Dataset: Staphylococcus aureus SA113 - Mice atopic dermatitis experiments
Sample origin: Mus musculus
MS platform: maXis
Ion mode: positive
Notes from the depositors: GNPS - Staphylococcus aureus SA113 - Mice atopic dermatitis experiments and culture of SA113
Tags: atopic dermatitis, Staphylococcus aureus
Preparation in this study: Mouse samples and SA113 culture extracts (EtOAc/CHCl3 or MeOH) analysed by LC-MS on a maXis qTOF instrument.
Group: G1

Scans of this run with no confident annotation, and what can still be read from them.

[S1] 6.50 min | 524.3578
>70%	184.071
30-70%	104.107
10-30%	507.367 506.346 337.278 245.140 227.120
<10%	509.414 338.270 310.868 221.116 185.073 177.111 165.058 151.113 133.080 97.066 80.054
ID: Low-mass fragments fit 151.113 C10H15O+, 104.107 C5H14NO+, 97.066 C6H9O+. Commonly read as 104.107 (choline), though other structures fit.

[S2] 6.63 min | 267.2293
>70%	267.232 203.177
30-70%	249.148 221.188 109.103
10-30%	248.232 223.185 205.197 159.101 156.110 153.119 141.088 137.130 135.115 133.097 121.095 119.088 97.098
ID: Best ion formula, uncertain: C17H31O2+. Much of the strong signal is not assigned to this ion.

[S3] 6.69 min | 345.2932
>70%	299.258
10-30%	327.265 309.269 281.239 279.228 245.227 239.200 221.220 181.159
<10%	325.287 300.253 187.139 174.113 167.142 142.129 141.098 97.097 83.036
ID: Unassigned.

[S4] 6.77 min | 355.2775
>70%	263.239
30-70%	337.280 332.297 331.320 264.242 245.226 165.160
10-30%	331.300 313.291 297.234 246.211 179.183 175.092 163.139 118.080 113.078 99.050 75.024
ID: Best ion formula, uncertain: C19H40NaO4+. Another ion of the same compound would help confirm this.

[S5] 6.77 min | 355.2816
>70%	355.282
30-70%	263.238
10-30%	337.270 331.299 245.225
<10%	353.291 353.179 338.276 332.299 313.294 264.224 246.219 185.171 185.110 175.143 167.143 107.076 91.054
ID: A weak lead: MG 18:2, C21H38O4, [M+H]+.

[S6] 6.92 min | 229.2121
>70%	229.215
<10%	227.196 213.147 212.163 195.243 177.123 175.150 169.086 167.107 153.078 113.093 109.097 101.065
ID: Ion formula C14H29O2+; adduct and structure open. A better scan would help confirm this.

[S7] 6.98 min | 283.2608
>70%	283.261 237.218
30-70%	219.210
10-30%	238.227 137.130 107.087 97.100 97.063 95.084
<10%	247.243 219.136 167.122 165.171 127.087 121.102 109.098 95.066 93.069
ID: Ion formula C18H35O2+; adduct and structure open. Another ion of the same compound would help confirm this.

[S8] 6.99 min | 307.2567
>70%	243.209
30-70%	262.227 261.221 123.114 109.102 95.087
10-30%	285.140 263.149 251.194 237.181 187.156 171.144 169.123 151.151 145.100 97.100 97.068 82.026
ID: Low-mass fragments fit 95.087 C7H11+.

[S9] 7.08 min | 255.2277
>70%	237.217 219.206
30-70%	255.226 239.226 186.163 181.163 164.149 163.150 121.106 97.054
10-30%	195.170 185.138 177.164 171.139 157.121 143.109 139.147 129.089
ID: Unassigned.

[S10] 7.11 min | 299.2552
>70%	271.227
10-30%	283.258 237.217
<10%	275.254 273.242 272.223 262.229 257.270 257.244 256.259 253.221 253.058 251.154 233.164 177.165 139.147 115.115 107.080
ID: Best ion formula, uncertain: C18H35O3+. (p = 0.55).
Assigned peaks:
139.147: C10H19+
271.227: C16H31O3+ (loss of C2H4)
273.242: C16H33O3+ (loss of C2H2)

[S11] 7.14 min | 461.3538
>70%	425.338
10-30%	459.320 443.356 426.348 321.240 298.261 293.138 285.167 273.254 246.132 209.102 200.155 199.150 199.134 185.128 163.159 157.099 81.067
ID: Losses from the precursor: 2 H2O to 425.338. Formula candidates: C24H49N2O6+ (71% of fragment height).

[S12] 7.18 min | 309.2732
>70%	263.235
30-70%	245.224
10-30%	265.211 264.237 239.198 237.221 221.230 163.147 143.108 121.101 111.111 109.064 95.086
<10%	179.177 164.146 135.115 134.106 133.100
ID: A weak lead: FA 18:2 ethyl ester, C20H36O2, [M+H]+. A better scan would help confirm this. (p = 0.69).
Assigned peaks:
95.086: C7H11+
109.064: C7H9O+
121.101: C9H13+
133.100: C10H13+
143.108: C8H15O2+
237.221: C16H29O+ (loss of C4H8O)
263.235: C18H31O+ (loss of C2H6O)

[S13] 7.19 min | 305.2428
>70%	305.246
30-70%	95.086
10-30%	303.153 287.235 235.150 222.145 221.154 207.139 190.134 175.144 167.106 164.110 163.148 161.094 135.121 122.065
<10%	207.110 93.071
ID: Best ion formula, uncertain: C20H33O2+.

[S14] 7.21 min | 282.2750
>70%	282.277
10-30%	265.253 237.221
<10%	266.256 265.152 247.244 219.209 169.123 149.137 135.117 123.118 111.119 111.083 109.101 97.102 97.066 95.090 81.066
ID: Best ion formula, uncertain: C18H36NO+. (p = 0.68).
Assigned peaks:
97.066: C6H9O+
97.102: C7H13+
109.101: C8H13+
123.118: C9H15+
135.117: C10H15+
219.209: C16H27+ (loss of C2H9NO)
237.221: C16H29O+ (loss of C2H7N)
247.244: C18H31+ (loss of H2O + NH3)
265.253: C18H33O+ (loss of NH3)
282.277: C18H36NO+ (precursor)

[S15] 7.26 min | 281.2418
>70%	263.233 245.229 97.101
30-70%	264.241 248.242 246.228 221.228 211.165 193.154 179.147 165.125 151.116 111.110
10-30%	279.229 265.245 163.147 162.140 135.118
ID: Losses from the precursor: H2O to 263.233.
